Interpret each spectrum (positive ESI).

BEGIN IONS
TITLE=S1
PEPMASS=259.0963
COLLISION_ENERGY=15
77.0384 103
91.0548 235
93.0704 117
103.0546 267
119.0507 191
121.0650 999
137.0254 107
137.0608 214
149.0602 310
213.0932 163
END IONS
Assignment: Likely O-Desmethylangolensin, CC(C(=O)c1ccc(O)cc1O)c1ccc(O)cc1 (C15H14O4, [M+H]+). This scan alone may not settle the call. RT 310 s.
Structure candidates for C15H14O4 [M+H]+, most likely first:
O-Desmethylangolensin, CC(C(=O)c1ccc(O)cc1O)c1ccc(O)cc1, p=79%
none of these, p=21%
Assigned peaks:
m/z 213.0932 C14H13O2+
m/z 149.0602 C9H9O2+ (piece *C(=O)C(C)c1ccc(O)cc1)
m/z 137.0608 C8H9O2+
m/z 121.0650 C8H9O+ (piece *C(C)c1ccc(O)cc1)
m/z 119.0507 C8H7O+
m/z 103.0546 C8H7+
m/z 93.0704 C7H9+
m/z 91.0548 C7H7+ benzyl/tropylium
m/z 77.0384 C6H5+ phenyl

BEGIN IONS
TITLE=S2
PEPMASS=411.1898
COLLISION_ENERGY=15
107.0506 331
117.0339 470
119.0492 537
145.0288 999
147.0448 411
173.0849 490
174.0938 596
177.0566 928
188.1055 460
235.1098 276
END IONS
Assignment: Best ion formula, uncertain: C23H27N2O5+. The spectrum may be mixed. RT 300 s.
Structure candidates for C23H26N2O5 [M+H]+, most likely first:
COc1cc(C=CC(=O)NCCCCNC(=O)C=Cc2ccc(O)cc2)ccc1O, p=19%
COc1cc(C=CC(=O)N2CCC(Nc3ccc4c(c3)OCCO4)CC2)ccc1O, p=5%
Coumaroyl feruloylputrescine, COc1cc(C=CC(=O)N(CCCCN)C(=O)C=Cc2ccc(O)cc2)ccc1O, p=3%
none of these, p=73%
Assigned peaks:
m/z 235.1098 C12H15N2O3+
m/z 177.0566 C10H9O3+
m/z 173.0849 C11H11NO+•
m/z 147.0448 C9H7O2+
m/z 145.0288 C9H5O2+
m/z 119.0492 C8H7O+
m/z 117.0339 C8H5O+
m/z 107.0506 C7H7O+

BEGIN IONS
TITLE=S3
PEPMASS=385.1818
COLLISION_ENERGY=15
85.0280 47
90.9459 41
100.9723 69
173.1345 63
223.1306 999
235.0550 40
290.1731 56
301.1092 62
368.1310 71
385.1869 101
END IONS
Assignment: Losses from the precursor: C6H10O5 to 223.1306. RT 288 s.

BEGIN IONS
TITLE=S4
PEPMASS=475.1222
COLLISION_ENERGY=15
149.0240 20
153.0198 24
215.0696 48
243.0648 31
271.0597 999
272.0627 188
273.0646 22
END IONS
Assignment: [M+H]+ of C23H22O11; probably Apigenin 7-O-(6''-O-acetylglucoside), CC(=O)OCC1OC(Oc2cc(O)c3c(=O)cc(-c4ccc(O)cc4)oc3c2)C(O)C(O)C1O or a near isomer. RT 321 s.
Assigned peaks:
m/z 271.0597 C15H11O5+

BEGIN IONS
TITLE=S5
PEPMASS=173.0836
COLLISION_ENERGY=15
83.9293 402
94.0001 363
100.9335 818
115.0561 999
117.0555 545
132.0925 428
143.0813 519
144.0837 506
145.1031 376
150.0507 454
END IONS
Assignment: Not annotated. RT 317 s.

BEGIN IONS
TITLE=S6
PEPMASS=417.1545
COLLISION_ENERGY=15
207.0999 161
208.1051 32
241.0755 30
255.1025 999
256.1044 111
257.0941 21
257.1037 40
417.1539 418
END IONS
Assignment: Losses from the precursor: C6H10O5 to 255.1025. RT 327 s.

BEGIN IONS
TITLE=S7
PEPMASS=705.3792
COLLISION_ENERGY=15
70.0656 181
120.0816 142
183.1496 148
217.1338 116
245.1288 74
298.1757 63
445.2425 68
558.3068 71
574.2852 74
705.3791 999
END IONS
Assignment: Candidate ion formulas, none certain: C33H57N2O14+, score 0.33. RT 334 s.

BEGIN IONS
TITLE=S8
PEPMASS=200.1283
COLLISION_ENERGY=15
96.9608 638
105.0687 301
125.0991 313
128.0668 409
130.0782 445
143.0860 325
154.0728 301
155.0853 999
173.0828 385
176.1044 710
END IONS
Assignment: Best ion formula, uncertain: C10H18NO3+. This scan alone may not settle the call. Much of the strong signal is not assigned to this ion. RT 324 s.

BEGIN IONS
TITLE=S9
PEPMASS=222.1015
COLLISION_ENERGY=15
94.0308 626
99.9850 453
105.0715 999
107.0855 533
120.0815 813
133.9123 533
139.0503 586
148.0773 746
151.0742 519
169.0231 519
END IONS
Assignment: Unknown. RT 329 s.

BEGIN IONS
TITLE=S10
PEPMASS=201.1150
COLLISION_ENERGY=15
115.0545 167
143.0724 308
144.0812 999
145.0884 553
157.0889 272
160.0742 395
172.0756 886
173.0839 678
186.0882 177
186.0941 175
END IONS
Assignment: Losses from the precursor: C2H4 to 173.0839. RT 313 s.

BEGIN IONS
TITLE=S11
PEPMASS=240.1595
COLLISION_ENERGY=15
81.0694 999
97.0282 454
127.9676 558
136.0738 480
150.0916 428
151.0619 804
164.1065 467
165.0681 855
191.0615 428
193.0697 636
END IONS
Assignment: Best ion formula, uncertain: C13H22NO3+. Much of the strong signal is not assigned to this ion. RT 292 s.

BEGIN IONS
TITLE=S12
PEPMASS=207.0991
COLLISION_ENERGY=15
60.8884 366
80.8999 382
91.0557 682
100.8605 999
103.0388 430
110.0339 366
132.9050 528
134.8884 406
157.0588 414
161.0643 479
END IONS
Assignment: No confident match or formula. RT 293 s.

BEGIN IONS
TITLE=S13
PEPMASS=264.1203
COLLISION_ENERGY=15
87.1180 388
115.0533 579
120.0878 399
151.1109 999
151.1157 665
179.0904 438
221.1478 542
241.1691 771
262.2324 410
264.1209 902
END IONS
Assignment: Unassigned. RT 284 s.

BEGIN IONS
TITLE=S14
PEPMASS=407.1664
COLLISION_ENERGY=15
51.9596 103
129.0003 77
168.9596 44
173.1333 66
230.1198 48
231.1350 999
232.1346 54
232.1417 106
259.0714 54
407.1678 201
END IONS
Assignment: Best ion formula, uncertain: C19H28NaO8+. RT 289 s.
Assigned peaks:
m/z 407.1678 precursor
m/z 231.1350 C13H20NaO2+
m/z 173.1333 C13H17+

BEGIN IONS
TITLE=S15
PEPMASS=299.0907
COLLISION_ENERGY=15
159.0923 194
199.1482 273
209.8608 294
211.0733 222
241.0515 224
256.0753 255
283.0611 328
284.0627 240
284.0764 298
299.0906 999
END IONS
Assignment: Best ion formula, uncertain: C17H15O5+. Much of the strong signal is not assigned to this ion. RT 295 s.

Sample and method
MS platform: Waters SYNAPT G2-S
